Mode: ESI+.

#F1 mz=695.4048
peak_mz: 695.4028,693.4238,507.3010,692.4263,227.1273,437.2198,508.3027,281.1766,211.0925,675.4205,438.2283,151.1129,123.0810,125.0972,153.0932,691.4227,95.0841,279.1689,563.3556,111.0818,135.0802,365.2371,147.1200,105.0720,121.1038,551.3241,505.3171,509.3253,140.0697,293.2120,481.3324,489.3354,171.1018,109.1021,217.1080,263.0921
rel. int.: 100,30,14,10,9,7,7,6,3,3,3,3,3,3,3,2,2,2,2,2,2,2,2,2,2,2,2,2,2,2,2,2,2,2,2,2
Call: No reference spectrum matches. No confident formula. Fragments with one fitting formula: 151.1129 C10H15O+, 125.0972 C8H13O+, 111.0818 C7H11O+, 109.1021 C8H13+. RT = 8.0 min

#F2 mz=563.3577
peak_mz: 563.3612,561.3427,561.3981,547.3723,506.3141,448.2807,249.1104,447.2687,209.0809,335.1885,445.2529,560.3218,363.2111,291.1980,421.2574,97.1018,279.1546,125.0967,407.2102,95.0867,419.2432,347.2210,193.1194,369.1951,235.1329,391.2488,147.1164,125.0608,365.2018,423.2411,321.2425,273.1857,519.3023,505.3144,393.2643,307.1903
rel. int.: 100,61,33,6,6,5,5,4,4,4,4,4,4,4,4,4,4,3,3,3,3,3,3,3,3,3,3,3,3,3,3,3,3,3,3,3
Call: Tentative composition C30H52NaO8+. RT = 7.7 min

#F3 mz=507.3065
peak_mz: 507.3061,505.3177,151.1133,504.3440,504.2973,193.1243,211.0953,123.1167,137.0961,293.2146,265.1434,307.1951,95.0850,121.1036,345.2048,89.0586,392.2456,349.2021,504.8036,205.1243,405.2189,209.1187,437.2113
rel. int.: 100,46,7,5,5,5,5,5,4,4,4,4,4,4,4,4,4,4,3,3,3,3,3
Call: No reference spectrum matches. No confident formula. Fragments with one fitting formula: 151.1133 C10H15O+, 123.1167 C9H15+. RT = 7.6 min

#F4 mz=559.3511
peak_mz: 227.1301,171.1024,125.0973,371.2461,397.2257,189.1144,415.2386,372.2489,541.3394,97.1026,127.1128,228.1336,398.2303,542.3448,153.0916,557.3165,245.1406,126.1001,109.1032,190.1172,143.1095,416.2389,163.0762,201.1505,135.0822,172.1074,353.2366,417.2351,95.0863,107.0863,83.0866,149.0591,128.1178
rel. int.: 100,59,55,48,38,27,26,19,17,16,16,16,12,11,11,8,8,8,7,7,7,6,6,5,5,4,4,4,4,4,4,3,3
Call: Tentative composition C29H51O10+. RT = 7.6 min.
Peak assignments: 95.0863 C7H11+; 97.1026 C7H13+; 125.0973 C8H13O+; 127.1128 C8H15O+; 153.0916 C9H13O2+; 163.0762 C10H11O2+; 171.1024 C9H15O3+; 201.1505 C11H21O3+; 227.1301 C12H19O4+; 245.1406 C12H21O5+; 371.2461 C20H35O6+; 397.2257 C21H33O7+; 541.3394 C29H49O9+ loss of H2O; 542.3448 C29H50O9+•

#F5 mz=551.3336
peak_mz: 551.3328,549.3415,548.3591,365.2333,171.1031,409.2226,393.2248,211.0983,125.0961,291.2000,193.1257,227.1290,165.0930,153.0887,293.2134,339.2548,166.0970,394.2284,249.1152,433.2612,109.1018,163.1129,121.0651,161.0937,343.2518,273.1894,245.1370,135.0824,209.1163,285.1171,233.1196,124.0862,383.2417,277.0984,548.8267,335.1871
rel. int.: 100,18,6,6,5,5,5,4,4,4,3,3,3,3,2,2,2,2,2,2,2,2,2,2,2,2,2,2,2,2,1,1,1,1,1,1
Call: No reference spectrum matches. No confident formula. Fragments with one fitting formula: 171.1031 C9H15O3+, 163.1129 C11H15O+, 109.1018 C8H13+. RT = 7.5 min

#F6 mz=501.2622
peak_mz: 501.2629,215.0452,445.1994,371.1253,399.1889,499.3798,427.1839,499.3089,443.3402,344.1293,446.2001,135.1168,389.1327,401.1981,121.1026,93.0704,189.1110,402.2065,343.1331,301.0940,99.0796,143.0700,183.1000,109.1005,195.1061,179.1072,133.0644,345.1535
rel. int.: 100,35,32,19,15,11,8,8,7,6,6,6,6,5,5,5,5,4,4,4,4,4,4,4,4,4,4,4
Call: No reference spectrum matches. No confident formula. Precursor loses C4H8 to 445.1994. Fragments with one fitting formula: 135.1168 C10H15+, 121.1026 C9H13+, 93.0704 C7H9+. RT = 8.0 min

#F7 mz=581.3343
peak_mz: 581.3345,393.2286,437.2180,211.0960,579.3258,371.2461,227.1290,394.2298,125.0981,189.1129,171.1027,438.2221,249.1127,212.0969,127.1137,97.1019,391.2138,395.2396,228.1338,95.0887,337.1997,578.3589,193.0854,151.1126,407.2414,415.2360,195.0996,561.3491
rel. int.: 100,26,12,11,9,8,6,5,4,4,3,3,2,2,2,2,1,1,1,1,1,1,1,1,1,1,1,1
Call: Tentative composition C29H50NaO10+. RT = 7.6 min.
Peak assignments: 97.1019 C7H13+; 171.1027 C9H15O3+; 189.1129 C9H17O4+; 211.0960 C9H16NaO4+; 227.1290 C12H19O4+; 249.1127 C14H17O4+; 371.2461 C20H35O6+; 395.2396 C20H36NaO6+; 437.2180 C21H34NaO8+; 581.3345 C29H50NaO10+ (precursor)

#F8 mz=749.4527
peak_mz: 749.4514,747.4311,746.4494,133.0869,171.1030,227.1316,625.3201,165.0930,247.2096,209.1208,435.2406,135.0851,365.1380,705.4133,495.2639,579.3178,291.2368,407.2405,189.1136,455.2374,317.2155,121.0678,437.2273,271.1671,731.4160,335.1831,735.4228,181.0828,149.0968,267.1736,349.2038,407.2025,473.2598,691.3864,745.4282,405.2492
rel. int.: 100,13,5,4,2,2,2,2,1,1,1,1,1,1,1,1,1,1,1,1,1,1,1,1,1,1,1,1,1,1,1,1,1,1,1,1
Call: Tentative composition C41H65O12+. A better scan would help confirm this. RT = 7.5 min

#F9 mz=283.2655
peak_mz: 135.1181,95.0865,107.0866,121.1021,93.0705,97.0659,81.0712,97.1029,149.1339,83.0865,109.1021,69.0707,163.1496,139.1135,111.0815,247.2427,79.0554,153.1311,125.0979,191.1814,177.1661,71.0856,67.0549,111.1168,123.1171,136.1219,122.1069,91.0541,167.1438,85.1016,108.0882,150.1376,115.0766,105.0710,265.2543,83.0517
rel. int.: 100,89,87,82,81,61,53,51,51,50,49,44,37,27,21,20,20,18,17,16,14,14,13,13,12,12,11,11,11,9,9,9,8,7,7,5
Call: Ion C18H35O2+, likely [M+H]+ of C18H34O2; structure open. Class: Fatty Acyls. RT = 7.7 min.
Peak assignments: 67.0549 C5H7+; 69.0707 C5H9+; 71.0856 C5H11+; 79.0554 C6H7+; 81.0712 C6H9+; 83.0865 C6H11+; 85.1016 C6H13+; 91.0541 C7H7+; 93.0705 C7H9+; 95.0865 C7H11+; 97.0659 C6H9O+; 105.0710 C8H9+; 107.0866 C8H11+; 109.1021 C8H13+; 111.0815 C7H11O+; 111.1168 C8H15+; 115.0766 C6H11O2+; 121.1021 C9H13+; 123.1171 C9H15+; 135.1181 C10H15+; 149.1339 C11H17+; 167.1438 C11H19O+; 247.2427 C18H31+ loss of 2 H2O; 265.2543 C18H33O+ loss of H2O

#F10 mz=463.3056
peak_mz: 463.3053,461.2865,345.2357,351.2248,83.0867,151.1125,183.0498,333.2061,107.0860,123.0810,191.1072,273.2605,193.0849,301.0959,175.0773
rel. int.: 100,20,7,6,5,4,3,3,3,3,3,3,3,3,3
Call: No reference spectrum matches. No confident formula. Fragments with one fitting formula: 107.0860 C8H11+, 83.0867 C6H11+. RT = 7.7 min

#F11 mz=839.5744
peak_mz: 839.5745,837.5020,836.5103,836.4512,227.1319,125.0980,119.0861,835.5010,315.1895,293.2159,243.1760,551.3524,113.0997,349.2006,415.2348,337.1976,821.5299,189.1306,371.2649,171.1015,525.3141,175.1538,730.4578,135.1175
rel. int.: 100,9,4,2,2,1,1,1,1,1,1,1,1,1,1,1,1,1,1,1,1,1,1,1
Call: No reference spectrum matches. No confident formula. Fragments with one fitting formula: 135.1175 C10H15+, 119.0861 C9H11+. RT = 7.9 min

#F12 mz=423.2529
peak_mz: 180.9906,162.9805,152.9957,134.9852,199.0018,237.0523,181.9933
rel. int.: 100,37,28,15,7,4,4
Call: Tentatively dibutyl 2-dibutoxyphosphorylbutanedioate, CCCCOC(=O)CC(C(=O)OCCCC)P(=O)(OCCCC)OCCCC (C20H39O7P, [M+H]+). Class: Organic phosphonic acids and derivatives. RT = 8.0 min.
Peak assignments: 134.9852 C3H4O4P+; 152.9957 C3H6O5P+; 162.9805 C4H4O5P+; 180.9906 C4H6O6P+; 199.0018 C4H8O7P+; 237.0523 C8H14O6P+
Candidates for C20H39O7P [M+H]+, with the chance of each: dibutyl 2-dibutoxyphosphorylbutanedioate, CCCCOC(=O)CC(C(=O)OCCCC)P(=O)(OCCCC)OCCCC (0.64); other (0.36)

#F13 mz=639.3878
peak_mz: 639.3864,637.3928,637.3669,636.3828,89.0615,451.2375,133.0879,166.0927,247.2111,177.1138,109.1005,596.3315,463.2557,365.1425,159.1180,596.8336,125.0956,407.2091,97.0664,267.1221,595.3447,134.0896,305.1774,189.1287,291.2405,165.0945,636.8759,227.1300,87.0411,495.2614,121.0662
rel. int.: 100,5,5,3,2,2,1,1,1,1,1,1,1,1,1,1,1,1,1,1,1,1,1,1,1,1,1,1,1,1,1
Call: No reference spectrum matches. No confident formula. Fragments with one fitting formula: 159.1180 C12H15+, 121.0662 C8H9O+. RT = 7.5 min

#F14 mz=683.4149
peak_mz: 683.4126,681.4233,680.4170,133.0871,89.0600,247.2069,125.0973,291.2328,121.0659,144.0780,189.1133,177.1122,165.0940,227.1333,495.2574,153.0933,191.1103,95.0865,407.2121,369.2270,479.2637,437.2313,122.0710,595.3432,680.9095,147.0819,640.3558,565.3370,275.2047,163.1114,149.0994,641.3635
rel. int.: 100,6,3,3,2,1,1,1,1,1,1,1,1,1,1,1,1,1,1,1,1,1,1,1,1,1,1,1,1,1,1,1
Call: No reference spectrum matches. No confident formula. Fragments with one fitting formula: 133.0871 C6H13O3+, 125.0973 C8H13O+, 122.0710 C6H8N3+, 121.0659 C8H9O+, 95.0865 C7H11+, 89.0600 C4H9O2+. RT = 7.5 min

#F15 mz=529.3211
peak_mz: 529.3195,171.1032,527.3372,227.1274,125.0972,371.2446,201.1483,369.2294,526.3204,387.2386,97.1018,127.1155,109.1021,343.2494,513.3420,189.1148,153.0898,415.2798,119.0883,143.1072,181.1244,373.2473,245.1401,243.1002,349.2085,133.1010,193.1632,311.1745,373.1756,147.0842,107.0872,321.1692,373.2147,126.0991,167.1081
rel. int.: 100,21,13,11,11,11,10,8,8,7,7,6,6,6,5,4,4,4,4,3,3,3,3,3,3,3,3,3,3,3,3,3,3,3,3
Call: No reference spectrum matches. No confident formula. Fragments with one fitting formula: 171.1032 C9H15O3+, 133.1010 C10H13+, 125.0972 C8H13O+, 109.1021 C8H13+, 97.1018 C7H13+. RT = 7.6 min

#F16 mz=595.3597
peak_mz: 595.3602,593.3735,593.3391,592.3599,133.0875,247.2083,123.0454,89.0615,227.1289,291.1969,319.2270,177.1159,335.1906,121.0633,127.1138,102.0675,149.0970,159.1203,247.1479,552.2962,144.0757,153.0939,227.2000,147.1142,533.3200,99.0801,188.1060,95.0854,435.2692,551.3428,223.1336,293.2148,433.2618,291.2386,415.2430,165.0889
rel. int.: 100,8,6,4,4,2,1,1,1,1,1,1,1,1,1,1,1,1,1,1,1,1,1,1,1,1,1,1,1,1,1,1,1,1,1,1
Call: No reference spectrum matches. No confident formula. Fragments with one fitting formula: 149.0970 C10H13O+, 133.0875 C6H13O3+, 123.0454 C7H7O2+, 95.0854 C7H11+. RT = 7.5 min

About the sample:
Organism or sample type: Homo sapiens
Acquired on: maXis
Preparation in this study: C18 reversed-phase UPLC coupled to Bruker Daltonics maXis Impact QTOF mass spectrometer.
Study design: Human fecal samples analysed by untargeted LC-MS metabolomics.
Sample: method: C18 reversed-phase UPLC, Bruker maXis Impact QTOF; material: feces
Dataset: ONR - Human- QTOF
